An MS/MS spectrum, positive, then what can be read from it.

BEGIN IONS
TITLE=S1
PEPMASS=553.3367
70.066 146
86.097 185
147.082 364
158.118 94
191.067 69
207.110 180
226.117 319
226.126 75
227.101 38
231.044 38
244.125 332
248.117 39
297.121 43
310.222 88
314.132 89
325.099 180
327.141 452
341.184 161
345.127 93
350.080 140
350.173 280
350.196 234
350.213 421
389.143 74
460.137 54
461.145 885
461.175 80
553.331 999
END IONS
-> Small ions: 86.097 C5H12N+, 70.066 C4H8N+. Often a marker: 86.097 (leucine or isoleucine immonium), 70.066 (proline immonium); isomers are possible. No formula scored well. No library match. Elutes at 7.5 min.

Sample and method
Source given for the study: vinegar
Instrument: Agilent 5977B,  TripleTOF5600
Sample: material: commercial vinegar
Project: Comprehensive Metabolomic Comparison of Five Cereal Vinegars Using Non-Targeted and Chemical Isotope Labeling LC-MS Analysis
